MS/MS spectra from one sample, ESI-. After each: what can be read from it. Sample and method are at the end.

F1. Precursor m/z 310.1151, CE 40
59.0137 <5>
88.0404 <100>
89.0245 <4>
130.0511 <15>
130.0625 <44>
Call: No confident match or formula. The spectrum may be mixed. tR 8.7 min.

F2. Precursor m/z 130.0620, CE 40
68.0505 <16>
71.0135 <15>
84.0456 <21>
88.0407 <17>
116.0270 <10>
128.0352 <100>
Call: C4H8N3O2-; most likely C4H9N3O2 as [M-H]-. No structure assigned. The spectrum may be mixed. tR 8.7 min.

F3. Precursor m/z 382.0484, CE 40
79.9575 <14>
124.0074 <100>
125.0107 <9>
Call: Candidate ion formulas, none certain: C16H11F3N3O3S- (77% of fragment height). The first would be C16H12F3N3O3S as [M-H]-. The spectrum may be mixed. tR 8.7 min.

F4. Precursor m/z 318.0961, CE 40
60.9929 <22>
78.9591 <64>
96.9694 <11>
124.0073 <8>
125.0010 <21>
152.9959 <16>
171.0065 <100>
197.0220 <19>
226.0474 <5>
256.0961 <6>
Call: Candidate ion formulas, none certain: C9H21NO9P- (85% of fragment height). If C9H21NO9P-: main product ions: 256.0961 C8H19NO6P-, 197.0220 C5H10O6P-, 171.0065 C3H8O6P-, 152.9959 C3H6O5P-, 125.0010 C2H6O4P-, 96.9694 H2O4P-, 78.9591 O3P-, 60.9929 CHO3-. tR 8.7 min.

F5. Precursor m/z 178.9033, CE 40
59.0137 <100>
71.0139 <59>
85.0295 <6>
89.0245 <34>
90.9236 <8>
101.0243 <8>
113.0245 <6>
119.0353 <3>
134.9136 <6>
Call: Unknown. The spectrum may be mixed. tR 8.6 min.

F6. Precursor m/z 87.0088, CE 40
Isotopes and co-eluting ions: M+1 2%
59.0136 <8> = C2H3O2- (CO lost)
72.9930 <9> = C2HO3- (CH2 lost)
78.9589 <12>
87.0088 <100> = precursor
Call: Ion formula C3H3O3-; adduct and structure open. Possibly formed in the source. Estimated probability 1.00. tR 8.7 min.

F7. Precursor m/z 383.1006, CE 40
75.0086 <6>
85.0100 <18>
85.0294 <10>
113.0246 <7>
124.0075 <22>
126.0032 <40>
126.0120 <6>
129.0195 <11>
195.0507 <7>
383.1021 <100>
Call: Unassigned. tR 8.7 min.

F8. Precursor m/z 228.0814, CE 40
57.9755 <7> = CNS-
98.0071 <100> = C4H4NS-
124.0072 <4>
125.0179 <62> = C5H5N2S-
208.1190 <4>
Call: [M-H]- of C9H15N3O2S, probably Ergothioneine, C[N+](C)(C)C(Cc1cnc([S-])[nH]1)C(=O)O. Estimated probability 0.83. tR 8.7 min.
Candidates for C9H15N3O2S [M-H]-, with the chance of each: Ergothioneine, C[N+](C)(C)C(Cc1cnc([S-])[nH]1)C(=O)O 0.83 | other 0.17

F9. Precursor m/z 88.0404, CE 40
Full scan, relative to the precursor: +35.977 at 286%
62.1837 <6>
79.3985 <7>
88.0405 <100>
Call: Ion formula probably C3H6NO2-. A better scan would help confirm this. tR 8.7 min.

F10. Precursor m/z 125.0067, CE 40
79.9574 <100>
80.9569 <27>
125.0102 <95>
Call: Reads as inorganic or metal-containing ion. Estimated probability 0.80. The spectrum may be mixed. tR 8.7 min.

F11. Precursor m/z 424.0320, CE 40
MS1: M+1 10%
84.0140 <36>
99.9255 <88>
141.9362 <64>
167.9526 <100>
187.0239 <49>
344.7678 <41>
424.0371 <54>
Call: Reads as inorganic or metal-containing ion. Estimated probability 0.65. tR 8.9 min.

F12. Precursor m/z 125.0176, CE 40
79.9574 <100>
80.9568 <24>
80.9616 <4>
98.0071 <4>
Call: Reads as inorganic or metal-containing ion. Estimated probability 0.80. The spectrum may be mixed. tR 8.7 min.

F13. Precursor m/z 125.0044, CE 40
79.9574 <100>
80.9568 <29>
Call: Reads as inorganic or metal-containing ion. Estimated probability 0.80. The spectrum may be mixed. tR 8.7 min.

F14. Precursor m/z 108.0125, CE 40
63.9624 <100>
64.9702 <8> = HO2S- (C2H5N lost)
90.9234 <20>
99.9258 <42>
Call: [M-H]- of C2H7NO2S; best candidate, uncertain: Hypotaurine, NCCS(=O)O. Estimated probability 0.62. tR 8.9 min.
Candidates for C2H7NO2S [M-H]-, with the chance of each: Hypotaurine, NCCS(=O)O 0.62 | CCN[SH](=O)=O 0.10 | CN(C)[SH](=O)=O 0.09 | other 0.19

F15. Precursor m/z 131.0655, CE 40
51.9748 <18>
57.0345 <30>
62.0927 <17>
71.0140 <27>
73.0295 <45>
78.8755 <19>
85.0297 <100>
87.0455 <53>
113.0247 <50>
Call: Ion formula probably C4H8N3O2-. The selected precursor is its M+1 isotope peak. The spectrum may be mixed. tR 8.8 min.

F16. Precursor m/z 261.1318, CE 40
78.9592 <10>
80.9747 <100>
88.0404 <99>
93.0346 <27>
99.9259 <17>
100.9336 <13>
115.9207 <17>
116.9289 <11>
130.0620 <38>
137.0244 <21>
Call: No confident match or formula. The spectrum may be mixed. tR 8.8 min.

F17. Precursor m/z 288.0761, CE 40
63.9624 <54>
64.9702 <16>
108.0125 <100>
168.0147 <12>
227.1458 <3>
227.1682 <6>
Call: Candidate ion formulas, none certain: C8H18NO8S- (85% of fragment height). If C8H18NO8S-: assigned ions: 168.0147 C3H6NO7-, 108.0125 C2H6NO2S-, 64.9702 HO2S-. Mass differences fit C6H12O6 to 108.0125. tR 8.9 min.

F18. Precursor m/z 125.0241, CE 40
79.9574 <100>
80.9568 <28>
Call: Reads as inorganic or metal-containing ion. Estimated probability 0.80. The spectrum may be mixed. tR 8.7 min.

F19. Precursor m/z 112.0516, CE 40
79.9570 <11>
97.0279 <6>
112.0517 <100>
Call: Ion formula probably C4H6N3O-. Another ion of the same compound would help confirm this. The spectrum may be mixed. tR 8.8 min.

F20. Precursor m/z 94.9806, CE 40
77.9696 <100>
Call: Ion formula CH3O3S-; adduct and structure open. Possibly formed in the source. Much of the strong signal is not assigned to this ion. tR 8.7 min.

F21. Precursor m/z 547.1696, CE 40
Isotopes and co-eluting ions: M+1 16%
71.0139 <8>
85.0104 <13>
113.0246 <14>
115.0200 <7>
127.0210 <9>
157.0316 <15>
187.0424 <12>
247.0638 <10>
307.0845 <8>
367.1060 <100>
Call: Mass differences fit C6H12O6 to 367.1060. tR 8.7 min.

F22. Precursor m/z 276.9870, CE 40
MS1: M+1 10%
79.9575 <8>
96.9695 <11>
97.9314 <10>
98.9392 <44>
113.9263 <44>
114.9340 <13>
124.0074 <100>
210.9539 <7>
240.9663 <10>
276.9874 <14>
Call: Reads as inorganic or metal-containing ion. Estimated probability 0.80. tR 8.9 min.

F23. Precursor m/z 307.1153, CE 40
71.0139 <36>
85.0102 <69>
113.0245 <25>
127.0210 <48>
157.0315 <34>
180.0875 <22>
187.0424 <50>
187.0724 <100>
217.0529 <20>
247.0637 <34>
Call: Not annotated. tR 8.8 min.

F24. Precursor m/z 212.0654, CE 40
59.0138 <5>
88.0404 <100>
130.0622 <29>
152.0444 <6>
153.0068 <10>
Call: No confident match or formula. tR 8.8 min.

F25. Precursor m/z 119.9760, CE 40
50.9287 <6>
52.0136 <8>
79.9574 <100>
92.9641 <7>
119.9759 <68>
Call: C2H2NO3S-; most likely C2H3NO3S as [M-H]-. No structure assigned. Estimated probability 0.89. tR 8.7 min.
Candidates for C2H3NO3S [M-H]-, with the chance of each: cyanomethanesulfonic acid, N#CCS(=O)(=O)O 0.28 | oxirene-2-sulfonamide, NS(=O)(=O)C1=CO1 0.03 | other 0.69

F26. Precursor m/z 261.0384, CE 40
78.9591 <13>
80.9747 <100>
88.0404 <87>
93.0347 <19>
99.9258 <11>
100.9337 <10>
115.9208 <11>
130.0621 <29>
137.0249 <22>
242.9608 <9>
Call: Mass differences fit C6H12O6 to 80.9747. The spectrum may be mixed. tR 8.8 min.

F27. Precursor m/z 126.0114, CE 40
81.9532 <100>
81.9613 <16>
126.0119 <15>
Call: Reads as inorganic or metal-containing ion. Estimated probability 0.80. The spectrum may be mixed. tR 8.7 min.

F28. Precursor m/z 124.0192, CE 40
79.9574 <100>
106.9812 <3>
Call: Reads as inorganic or metal-containing ion. Estimated probability 0.80. The spectrum may be mixed. tR 8.7 min.

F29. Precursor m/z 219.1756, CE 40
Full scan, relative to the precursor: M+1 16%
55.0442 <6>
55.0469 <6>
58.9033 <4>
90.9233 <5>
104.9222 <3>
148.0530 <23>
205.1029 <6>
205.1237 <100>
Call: Ion formula probably C15H23O-. Much of the strong signal is not assigned to this ion. tR 8.8 min.

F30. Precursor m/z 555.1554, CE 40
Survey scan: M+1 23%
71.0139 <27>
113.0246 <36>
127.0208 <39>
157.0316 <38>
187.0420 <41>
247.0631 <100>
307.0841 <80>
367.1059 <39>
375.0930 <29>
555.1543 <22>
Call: Mass differences fit C6H12O6 to 375.0930. tR 8.8 min.

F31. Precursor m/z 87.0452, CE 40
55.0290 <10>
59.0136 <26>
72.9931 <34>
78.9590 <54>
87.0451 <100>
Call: C4H7O2-; most likely C4H8O2 as [M-H]-. No structure assigned. The spectrum may be mixed. tR 8.8 min.

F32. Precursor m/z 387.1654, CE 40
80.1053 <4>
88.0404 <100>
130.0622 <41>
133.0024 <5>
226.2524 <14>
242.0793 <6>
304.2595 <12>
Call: Candidate ion formulas, none certain: C12H28N4O8P- (62% of fragment height). tR 8.8 min.

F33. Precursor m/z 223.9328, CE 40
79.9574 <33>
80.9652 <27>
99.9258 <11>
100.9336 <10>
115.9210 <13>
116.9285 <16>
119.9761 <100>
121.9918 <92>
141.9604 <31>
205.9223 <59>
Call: Reads as inorganic or metal-containing ion. Estimated probability 0.80. tR 8.7 min.

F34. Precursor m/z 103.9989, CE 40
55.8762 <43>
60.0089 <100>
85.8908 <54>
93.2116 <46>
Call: Ion formula C2H2NO4-; adduct and structure open. A better scan would help confirm this. Much of the strong signal is not assigned to this ion. tR 8.8 min.

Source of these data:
Instrument: Thermo Q Exactive HF-X Orbitrap
Run type: pooled QC
Method: negative ion data-dependent MS/MS
Sample: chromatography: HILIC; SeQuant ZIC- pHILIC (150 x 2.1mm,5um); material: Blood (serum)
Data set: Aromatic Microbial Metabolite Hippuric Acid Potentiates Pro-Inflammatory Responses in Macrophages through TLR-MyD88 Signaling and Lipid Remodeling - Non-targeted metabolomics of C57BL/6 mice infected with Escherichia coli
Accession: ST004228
